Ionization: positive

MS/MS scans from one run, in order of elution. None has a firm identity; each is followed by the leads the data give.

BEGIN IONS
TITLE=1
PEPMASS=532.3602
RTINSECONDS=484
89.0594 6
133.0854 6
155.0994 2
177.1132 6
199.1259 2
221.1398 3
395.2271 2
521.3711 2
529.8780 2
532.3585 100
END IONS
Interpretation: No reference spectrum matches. No formula scored well. By mass alone: 89.0594 C4H9O2+.

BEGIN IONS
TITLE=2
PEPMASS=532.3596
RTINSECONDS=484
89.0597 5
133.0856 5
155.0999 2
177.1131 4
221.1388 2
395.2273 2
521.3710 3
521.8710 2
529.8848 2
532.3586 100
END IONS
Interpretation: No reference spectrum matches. No formula scored well. By mass alone: 133.0856 C6H13O3+, 89.0597 C4H9O2+.

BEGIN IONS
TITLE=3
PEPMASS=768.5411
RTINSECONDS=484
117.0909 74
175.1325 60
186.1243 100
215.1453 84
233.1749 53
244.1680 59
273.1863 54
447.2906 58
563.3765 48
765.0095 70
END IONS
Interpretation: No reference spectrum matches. No formula scored well. By mass alone: 117.0909 C6H13O2+.

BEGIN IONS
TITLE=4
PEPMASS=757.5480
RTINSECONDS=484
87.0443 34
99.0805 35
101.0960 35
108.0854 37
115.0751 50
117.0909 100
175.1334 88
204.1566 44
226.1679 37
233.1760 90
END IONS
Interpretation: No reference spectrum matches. No formula scored well. By mass alone: 117.0909 C6H13O2+, 115.0751 C6H11O2+, 101.0960 C6H13O+, 99.0805 C6H11O+, 87.0443 C4H7O2+.

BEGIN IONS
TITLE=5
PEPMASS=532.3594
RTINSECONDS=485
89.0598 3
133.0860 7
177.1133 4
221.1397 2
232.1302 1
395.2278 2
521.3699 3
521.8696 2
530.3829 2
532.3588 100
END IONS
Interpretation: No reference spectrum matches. No formula scored well. By mass alone: 133.0860 C6H13O3+, 89.0598 C4H9O2+.

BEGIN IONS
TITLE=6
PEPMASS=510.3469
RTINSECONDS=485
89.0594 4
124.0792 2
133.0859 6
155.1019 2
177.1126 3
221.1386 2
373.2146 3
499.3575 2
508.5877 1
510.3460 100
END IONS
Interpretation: Best ion formula, uncertain: C25H54NO5P2+. A better scan would help confirm this.

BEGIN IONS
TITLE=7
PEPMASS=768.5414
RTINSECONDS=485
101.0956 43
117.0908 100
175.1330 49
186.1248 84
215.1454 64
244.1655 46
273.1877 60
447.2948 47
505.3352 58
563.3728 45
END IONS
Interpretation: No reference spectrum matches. No formula scored well. By mass alone: 117.0908 C6H13O2+.

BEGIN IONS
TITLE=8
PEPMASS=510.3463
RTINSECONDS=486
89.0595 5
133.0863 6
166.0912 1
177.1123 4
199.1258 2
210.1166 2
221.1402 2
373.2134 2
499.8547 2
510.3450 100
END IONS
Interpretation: Best ion formula, uncertain: C25H54NO5P2+. A better scan would help confirm this.

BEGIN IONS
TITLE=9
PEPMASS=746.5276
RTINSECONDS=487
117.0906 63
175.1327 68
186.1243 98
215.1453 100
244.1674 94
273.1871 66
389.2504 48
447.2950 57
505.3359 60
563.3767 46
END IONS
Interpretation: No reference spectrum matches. No formula scored well. By mass alone: 117.0906 C6H13O2+.

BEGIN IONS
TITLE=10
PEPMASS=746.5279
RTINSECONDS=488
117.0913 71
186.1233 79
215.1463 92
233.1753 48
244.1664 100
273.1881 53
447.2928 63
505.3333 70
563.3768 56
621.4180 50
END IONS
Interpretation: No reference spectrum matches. No formula scored well. By mass alone: 117.0913 C6H13O2+.

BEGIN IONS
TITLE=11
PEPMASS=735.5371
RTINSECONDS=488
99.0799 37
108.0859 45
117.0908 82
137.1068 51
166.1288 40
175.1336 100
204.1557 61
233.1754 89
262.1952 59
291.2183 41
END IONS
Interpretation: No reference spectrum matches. No formula scored well. By mass alone: 137.1068 C8H13N2+, 117.0908 C6H13O2+.

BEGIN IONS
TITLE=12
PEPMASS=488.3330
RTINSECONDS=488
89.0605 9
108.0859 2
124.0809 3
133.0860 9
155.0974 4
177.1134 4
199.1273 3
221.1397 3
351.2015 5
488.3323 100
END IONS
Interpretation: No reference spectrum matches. No formula scored well. By mass alone: 133.0860 C6H13O3+.

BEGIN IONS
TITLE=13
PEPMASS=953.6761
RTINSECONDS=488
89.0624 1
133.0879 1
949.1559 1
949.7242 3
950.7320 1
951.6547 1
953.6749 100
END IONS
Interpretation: Ion formula C48H98NaO16+; adduct and structure open. This ion alone may not settle the call.

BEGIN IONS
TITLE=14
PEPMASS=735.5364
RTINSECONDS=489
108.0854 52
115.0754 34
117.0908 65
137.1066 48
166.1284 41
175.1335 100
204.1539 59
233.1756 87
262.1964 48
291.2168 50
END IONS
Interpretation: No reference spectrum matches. No formula scored well. By mass alone: 117.0908 C6H13O2+, 115.0754 C6H11O2+.

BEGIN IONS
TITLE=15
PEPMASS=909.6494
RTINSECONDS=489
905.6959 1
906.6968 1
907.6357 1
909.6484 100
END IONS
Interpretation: Best ion formula, uncertain: C46H94NaO15+. This ion alone may not settle the call.
